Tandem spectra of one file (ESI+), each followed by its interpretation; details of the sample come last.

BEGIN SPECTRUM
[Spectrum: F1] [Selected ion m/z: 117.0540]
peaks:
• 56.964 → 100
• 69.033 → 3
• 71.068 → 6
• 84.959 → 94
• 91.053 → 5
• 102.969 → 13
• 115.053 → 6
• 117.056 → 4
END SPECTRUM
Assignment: Tentative composition C5H9O3+. The call may need more than this one scan. Some main peaks are unassigned, so the spectrum may be mixed. RT = 2.9 min

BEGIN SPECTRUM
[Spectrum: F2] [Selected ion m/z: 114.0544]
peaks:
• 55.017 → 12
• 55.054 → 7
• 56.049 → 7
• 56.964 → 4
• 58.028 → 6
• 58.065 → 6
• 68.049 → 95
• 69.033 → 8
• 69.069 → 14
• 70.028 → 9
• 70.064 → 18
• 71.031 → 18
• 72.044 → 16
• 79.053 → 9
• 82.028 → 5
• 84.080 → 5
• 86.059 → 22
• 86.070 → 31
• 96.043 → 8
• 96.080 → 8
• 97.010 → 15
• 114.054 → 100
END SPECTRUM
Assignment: Precursor loses CO to 86.059, C2H2O to 72.044, CO2 to 70.064, CH2O2 to 68.049. Assigned ions: 86.059 C4H8NO+, 72.044 C3H6NO+, 70.064 C4H8N+, 68.049 C4H6N+. C5H8NO2+; most likely C5H7NO2 as [M+H]+. No structure assigned. Confidence 0.87. RT = 2.9 min

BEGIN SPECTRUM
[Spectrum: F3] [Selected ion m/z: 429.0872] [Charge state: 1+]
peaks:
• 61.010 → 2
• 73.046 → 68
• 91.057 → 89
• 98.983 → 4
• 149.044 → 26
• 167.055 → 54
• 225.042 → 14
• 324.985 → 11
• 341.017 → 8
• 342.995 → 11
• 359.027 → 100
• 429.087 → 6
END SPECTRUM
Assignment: Reads as siloxane background ion. Confidence 0.95. RT = 3.0 min

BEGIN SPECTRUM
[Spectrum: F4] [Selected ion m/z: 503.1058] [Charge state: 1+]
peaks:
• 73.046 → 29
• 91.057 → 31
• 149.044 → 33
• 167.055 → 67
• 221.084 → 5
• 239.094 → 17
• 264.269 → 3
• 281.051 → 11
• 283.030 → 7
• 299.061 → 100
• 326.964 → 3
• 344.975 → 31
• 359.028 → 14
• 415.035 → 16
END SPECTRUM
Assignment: Low-mass fragments fit 167.055 C6H7N4O2+, 149.044 C6H5N4O+. No formula scored well. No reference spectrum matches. RT = 3.0 min

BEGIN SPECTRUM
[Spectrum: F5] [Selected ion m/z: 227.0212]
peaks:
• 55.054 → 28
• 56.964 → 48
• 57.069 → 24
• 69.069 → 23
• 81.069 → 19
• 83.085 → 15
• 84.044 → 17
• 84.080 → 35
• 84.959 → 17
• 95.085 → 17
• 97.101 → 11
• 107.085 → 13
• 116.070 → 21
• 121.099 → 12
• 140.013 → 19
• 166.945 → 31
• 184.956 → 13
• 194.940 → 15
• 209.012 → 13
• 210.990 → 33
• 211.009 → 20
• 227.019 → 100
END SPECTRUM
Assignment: Low-mass fragments fit 84.044 C4H6NO+, 69.069 C5H9+, 57.069 C4H9+, 55.054 C4H7+. No formula scored well. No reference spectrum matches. RT = 3.0 min

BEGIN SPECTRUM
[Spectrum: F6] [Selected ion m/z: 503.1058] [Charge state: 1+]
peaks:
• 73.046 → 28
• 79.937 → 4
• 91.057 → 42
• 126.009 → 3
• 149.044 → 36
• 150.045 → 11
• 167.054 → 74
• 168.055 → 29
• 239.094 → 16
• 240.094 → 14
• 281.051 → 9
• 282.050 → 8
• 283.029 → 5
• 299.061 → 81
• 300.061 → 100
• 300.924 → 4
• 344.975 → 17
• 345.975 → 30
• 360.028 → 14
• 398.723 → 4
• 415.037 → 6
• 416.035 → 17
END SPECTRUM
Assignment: Reads as siloxane background ion. Confidence 0.95. RT = 3.0 min

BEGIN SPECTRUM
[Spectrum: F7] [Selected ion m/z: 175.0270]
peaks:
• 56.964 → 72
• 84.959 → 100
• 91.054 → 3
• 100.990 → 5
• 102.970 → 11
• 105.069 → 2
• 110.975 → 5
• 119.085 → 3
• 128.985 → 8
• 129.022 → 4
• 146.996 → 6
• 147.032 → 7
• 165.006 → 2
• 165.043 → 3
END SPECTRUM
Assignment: Likely calcium adduct ion: CaC5H11O4+. Confidence 0.71. RT = 3.0 min

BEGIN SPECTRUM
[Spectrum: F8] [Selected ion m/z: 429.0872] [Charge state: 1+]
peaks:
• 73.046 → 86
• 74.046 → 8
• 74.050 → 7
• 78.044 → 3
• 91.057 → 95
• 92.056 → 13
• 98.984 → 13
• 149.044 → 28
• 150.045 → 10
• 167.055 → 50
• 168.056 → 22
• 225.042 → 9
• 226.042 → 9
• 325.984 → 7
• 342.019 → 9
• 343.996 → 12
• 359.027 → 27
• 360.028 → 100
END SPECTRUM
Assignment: Reads as siloxane background ion. This scan alone may not settle the call. Confidence 0.93. RT = 3.0 min

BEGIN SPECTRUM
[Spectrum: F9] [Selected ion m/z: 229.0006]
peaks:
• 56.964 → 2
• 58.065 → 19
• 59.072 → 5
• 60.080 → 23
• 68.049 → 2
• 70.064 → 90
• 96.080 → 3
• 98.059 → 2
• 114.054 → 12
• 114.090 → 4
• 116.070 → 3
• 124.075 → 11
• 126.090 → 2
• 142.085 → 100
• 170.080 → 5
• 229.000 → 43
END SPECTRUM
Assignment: No formula scored well. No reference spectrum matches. RT = 3.0 min

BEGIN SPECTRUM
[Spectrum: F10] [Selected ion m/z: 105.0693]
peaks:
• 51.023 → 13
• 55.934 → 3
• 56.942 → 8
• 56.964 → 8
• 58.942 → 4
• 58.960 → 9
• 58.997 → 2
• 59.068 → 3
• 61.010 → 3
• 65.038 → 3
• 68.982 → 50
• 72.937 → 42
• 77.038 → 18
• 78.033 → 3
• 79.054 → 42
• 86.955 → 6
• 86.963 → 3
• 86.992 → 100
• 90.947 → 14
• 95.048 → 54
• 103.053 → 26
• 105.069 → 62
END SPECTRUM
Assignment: Precursor loses C2H4 to 77.038. Assigned ions: 79.054 C6H7+, 77.038 C6H5+. Tentative composition C8H9+. RT = 3.0 min

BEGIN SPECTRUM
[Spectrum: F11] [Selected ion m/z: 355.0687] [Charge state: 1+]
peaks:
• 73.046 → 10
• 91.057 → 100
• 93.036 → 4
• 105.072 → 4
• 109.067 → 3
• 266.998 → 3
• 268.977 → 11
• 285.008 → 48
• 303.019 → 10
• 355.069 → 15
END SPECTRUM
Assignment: Reads as siloxane background ion. Confidence 0.95. RT = 3.0 min

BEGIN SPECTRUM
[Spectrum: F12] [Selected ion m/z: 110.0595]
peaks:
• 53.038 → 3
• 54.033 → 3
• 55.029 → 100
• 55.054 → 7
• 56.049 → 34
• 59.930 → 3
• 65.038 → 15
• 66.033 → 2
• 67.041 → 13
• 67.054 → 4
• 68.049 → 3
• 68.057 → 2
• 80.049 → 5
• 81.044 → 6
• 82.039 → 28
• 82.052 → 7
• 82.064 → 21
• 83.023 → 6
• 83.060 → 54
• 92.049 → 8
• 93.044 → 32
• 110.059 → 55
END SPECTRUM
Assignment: Precursor loses CO to 82.064, CH3NO to 65.038. Main product ions: 92.049 C6H6N+, 82.064 C5H8N+, 80.049 C5H6N+, 65.038 C5H5+, 56.049 C3H6N+, 55.054 C4H7+. C6H8NO+; most likely C6H7NO as [M+H]+. No structure assigned. RT = 3.0 min

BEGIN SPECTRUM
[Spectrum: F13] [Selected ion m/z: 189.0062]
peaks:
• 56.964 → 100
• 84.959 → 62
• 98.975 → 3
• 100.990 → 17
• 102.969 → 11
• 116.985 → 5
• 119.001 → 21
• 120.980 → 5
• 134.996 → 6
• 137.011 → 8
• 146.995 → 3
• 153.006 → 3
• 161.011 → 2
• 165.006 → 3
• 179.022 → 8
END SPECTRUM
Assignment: Likely calcium adduct ion: CaC5H9O5+. Confidence 0.97. RT = 3.0 min

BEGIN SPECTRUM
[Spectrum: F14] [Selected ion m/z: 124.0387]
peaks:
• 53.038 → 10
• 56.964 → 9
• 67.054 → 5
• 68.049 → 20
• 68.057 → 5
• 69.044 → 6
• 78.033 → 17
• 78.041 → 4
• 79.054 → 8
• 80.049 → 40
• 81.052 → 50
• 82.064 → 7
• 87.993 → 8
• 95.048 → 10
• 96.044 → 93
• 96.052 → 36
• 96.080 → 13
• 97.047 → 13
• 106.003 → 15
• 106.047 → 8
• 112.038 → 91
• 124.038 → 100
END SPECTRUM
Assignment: Precursor loses CO to 96.044, CO2 to 80.049, CH2O2 to 78.033. Peaks explained: 96.044 C5H6NO+, 80.049 C5H6N+, 78.033 C5H4N+, 68.049 C4H6N+, 53.038 C4H5+. C6H6NO2+; most likely C6H5NO2 as [M+H]+. No structure assigned. Confidence 0.80. RT = 3.0 min

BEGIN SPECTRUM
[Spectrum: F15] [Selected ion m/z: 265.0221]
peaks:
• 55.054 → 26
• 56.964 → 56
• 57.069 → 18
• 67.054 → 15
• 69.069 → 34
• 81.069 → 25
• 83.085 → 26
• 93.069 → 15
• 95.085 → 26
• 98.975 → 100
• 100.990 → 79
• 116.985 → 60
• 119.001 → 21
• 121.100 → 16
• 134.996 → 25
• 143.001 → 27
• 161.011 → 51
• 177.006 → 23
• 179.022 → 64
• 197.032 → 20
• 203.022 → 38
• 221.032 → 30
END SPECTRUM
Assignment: Precursor loses CO2 to 221.032, C3H2O3 to 179.022. Low-mass fragments fit 57.069 C4H9+, 55.054 C4H7+. No formula scored well. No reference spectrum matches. RT = 3.0 min

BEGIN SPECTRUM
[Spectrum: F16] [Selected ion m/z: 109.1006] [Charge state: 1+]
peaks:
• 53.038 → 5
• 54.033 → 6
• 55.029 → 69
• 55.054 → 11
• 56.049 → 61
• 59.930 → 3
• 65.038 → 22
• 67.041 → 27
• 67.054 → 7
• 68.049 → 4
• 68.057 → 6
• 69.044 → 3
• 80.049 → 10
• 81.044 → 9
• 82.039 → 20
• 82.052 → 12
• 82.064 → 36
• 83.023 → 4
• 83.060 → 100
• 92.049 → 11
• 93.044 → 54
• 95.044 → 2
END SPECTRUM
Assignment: The ion is C8H13+. This scan alone may not settle the call. Some main peaks are unassigned, so the spectrum may be mixed. RT = 3.0 min

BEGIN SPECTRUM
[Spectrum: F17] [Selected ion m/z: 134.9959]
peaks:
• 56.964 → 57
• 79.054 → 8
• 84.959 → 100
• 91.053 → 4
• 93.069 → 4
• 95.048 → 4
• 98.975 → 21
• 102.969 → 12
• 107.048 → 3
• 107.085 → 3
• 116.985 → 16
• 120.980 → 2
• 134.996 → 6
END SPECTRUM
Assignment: Likely calcium adduct ion: CaC2H7O4+. Confidence 0.78. RT = 3.0 min

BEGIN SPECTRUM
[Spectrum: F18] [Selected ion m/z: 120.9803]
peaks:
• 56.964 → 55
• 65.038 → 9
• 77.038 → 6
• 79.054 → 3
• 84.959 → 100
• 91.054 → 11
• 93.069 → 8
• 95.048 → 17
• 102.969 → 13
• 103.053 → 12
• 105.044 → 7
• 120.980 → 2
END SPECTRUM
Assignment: Likely calcium adduct ion: CaCH5O4+. Confidence 0.56. RT = 3.0 min

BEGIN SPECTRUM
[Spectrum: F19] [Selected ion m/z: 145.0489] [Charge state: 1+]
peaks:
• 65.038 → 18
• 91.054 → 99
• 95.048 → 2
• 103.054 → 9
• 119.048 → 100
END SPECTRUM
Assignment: The ion is C6H9O4+. This scan alone may not settle the call. Some main peaks are unassigned, so the spectrum may be mixed. RT = 3.0 min

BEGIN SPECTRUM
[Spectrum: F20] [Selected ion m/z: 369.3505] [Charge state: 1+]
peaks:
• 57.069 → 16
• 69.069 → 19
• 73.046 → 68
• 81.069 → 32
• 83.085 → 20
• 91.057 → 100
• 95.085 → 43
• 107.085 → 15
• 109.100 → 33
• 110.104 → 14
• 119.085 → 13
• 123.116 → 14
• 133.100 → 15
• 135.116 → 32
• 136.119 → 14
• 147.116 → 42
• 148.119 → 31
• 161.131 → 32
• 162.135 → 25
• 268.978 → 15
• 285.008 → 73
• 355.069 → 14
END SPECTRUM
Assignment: The ion is C27H45+. This scan alone may not settle the call. Confidence 0.98. RT = 3.0 min.
Candidates, with the chance of each: Cholestan-3-One, CC(C)CCCC(C)C1CCC2C3CCC4CC(=O)CCC4(C)C3CCC12C as [M+H-H2O]+, p=16%; 5-beta-cholestan-3-beta,6-beta-diol, CC(C)CCCC(C)C1CCC2C3CC(O)C4CC(O)CCC4(C)C3CCC12C as [M+H-2H2O]+, p=6%; 5beta-cholestane-3alpha,7alpha-diol, CC(C)CCCC(C)C1CCC2C3C(O)CC4CC(O)CCC4(C)C3CCC12C as [M+H-2H2O]+, p=6%; 5alpha-Hydroxycholesterol, CC(C)CCCC(C)C1CCC2C3CCC4(O)CC(O)CCC4(C)C3CCC12C as [M+H-2H2O]+, p=5%; CC(C)CCCC(C)C1CCC2C3CCC4CC(O)CC(O)C4(C)C3CCC12C as [M+H-2H2O]+, p=5%; something else, p=62%

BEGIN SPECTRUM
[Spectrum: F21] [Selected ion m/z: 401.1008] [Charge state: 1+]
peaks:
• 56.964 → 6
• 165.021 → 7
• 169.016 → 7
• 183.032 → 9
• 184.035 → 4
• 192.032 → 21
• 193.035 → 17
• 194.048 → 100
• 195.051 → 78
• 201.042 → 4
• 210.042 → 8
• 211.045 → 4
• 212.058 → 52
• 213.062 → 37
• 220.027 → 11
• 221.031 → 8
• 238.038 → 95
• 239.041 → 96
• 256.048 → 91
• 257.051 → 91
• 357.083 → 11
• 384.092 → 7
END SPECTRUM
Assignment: Likely calcium adduct ion: CaC18H21N2O6+. Confidence 0.50. RT = 3.1 min

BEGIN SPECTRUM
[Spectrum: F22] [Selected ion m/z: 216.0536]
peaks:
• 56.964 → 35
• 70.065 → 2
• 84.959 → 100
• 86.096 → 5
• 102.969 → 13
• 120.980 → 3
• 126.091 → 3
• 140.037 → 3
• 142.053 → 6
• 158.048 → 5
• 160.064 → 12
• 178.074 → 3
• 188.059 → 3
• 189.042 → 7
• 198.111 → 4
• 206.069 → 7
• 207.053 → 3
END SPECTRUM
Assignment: Likely calcium adduct ion: CaC7H14NO4+. Confidence 0.66. RT = 3.1 min

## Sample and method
Organism: Homo sapiens
Instrument: Orbitrap Fusion Lumos
Study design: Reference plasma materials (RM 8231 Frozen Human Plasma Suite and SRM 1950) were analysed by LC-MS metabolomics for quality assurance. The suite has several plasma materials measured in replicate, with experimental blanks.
Material: plasma (NIST RM 8231 suite)
Extract: cold ethanol protein precipitation
Group: suite 3 material B
Method: C18 HSS T3, positive mode
Title: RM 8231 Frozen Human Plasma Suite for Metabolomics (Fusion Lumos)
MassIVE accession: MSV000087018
